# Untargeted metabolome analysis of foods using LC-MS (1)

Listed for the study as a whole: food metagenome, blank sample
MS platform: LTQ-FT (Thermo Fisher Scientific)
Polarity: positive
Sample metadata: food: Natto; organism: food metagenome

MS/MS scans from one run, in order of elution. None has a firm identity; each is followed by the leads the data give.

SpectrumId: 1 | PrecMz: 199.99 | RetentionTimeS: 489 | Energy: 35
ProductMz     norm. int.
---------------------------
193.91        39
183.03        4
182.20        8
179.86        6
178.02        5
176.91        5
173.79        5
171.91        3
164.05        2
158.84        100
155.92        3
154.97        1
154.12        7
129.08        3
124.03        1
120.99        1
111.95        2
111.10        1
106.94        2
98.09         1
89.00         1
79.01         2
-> Likely inorganic or metal-containing ion. Estimated probability 0.65.

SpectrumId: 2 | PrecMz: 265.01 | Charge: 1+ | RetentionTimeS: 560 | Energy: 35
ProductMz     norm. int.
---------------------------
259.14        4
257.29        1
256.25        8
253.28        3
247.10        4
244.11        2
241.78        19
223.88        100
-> Likely inorganic or metal-containing ion. A better scan would help confirm this. Estimated probability 0.78.

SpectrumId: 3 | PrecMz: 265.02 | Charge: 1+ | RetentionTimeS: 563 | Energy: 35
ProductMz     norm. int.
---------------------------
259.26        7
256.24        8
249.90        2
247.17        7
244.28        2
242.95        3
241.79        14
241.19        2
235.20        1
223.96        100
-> Likely inorganic or metal-containing ion. A better scan would help confirm this. Estimated probability 0.78.

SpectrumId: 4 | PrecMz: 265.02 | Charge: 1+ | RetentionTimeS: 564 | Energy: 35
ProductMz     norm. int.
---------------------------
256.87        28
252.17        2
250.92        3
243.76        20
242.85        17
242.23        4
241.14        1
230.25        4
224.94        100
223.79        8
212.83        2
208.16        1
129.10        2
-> Likely inorganic or metal-containing ion. Estimated probability 0.65.

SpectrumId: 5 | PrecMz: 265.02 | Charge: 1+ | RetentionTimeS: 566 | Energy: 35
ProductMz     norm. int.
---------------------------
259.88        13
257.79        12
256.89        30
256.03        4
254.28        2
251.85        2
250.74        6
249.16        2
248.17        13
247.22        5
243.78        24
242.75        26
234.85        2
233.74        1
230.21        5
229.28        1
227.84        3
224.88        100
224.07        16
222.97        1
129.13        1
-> Likely inorganic or metal-containing ion. Estimated probability 0.65.

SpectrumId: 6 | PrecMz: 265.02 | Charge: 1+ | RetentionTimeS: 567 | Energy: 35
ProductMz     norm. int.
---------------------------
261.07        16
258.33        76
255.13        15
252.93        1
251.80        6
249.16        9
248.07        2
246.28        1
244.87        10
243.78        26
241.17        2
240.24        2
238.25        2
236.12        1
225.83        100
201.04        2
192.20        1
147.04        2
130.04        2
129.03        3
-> Likely inorganic or metal-containing ion. A better scan would help confirm this. Estimated probability 0.74.

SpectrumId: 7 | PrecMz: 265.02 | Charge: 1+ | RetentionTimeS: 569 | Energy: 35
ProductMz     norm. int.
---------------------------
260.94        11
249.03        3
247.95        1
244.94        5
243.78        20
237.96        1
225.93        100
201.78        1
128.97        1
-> Likely inorganic or metal-containing ion. Estimated probability 0.65.

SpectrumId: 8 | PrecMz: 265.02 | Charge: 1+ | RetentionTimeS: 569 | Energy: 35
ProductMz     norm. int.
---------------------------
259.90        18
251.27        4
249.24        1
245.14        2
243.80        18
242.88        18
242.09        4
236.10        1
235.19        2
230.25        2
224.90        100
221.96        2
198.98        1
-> Likely inorganic or metal-containing ion. Estimated probability 0.65.

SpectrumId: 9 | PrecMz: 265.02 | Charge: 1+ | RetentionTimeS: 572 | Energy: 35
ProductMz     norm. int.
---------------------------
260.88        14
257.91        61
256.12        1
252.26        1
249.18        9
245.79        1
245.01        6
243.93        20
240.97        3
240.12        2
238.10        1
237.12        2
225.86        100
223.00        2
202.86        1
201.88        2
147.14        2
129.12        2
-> Likely inorganic or metal-containing ion. A better scan would help confirm this. Estimated probability 0.77.

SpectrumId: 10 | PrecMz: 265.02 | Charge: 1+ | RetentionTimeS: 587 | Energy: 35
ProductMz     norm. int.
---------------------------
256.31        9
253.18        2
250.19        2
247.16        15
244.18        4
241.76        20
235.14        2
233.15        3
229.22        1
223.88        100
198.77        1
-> Likely inorganic or metal-containing ion. A better scan would help confirm this. Estimated probability 0.78.

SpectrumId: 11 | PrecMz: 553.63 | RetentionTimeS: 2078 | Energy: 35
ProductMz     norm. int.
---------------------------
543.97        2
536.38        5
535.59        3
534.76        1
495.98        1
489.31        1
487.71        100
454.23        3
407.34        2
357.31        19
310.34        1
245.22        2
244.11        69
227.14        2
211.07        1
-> Likely multiply charged ion. This ion alone may not settle the call. Estimated probability 0.90. The spectrum may be mixed.

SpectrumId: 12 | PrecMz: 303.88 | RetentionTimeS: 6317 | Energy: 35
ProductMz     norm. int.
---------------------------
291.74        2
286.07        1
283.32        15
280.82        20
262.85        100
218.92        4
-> Likely inorganic or metal-containing ion. Estimated probability 0.80.

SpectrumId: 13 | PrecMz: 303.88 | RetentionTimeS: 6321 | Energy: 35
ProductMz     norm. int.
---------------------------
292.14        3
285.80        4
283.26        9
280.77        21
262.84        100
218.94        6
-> Likely inorganic or metal-containing ion. A better scan would help confirm this. Estimated probability 0.69.

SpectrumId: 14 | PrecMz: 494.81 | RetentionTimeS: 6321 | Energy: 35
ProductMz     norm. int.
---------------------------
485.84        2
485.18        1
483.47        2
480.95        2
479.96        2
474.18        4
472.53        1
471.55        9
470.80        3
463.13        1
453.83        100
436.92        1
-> Likely inorganic or metal-containing ion. Estimated probability 0.65.

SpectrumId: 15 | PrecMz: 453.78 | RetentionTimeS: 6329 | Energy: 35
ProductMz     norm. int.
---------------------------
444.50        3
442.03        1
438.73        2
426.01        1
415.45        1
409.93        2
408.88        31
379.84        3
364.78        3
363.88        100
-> Likely inorganic or metal-containing ion. Estimated probability 0.65.

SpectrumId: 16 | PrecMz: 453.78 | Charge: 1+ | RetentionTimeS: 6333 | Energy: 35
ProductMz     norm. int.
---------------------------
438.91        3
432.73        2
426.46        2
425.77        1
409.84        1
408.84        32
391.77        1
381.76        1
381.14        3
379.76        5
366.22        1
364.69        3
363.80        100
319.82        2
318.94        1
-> Likely inorganic or metal-containing ion. Estimated probability 0.65.

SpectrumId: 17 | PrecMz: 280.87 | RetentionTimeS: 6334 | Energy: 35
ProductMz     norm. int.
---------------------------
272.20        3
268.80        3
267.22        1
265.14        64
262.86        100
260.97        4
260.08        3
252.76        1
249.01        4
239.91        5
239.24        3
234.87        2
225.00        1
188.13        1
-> Likely inorganic or metal-containing ion. A better scan would help confirm this. Estimated probability 0.78.

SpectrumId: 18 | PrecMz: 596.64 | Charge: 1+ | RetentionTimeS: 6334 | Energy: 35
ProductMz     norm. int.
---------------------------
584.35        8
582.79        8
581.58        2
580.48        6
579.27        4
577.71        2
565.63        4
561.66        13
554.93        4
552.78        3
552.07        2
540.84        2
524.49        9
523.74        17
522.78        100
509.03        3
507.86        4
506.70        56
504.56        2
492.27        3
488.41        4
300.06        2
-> Likely inorganic or metal-containing ion. Estimated probability 0.65.

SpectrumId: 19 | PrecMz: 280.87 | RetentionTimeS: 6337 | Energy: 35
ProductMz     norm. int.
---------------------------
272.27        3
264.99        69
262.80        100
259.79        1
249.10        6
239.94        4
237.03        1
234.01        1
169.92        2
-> Likely inorganic or metal-containing ion. Estimated probability 0.65.

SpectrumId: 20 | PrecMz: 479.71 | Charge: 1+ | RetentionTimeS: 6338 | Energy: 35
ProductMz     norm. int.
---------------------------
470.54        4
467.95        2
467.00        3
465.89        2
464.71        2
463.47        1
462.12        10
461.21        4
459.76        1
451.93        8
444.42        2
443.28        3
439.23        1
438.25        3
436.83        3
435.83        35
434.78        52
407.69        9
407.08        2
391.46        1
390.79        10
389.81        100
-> Likely inorganic or metal-containing ion. Estimated probability 0.65.

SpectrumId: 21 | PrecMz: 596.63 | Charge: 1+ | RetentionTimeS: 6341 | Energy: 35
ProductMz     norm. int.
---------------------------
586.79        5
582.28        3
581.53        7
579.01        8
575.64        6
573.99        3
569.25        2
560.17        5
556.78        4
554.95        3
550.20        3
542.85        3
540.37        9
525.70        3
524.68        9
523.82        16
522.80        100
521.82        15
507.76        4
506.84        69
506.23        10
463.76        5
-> Likely inorganic or metal-containing ion. Estimated probability 0.65.

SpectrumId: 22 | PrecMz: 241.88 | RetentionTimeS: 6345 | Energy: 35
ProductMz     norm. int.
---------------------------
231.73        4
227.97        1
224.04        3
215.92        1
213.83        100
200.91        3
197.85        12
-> Likely inorganic or metal-containing ion. Estimated probability 0.65.
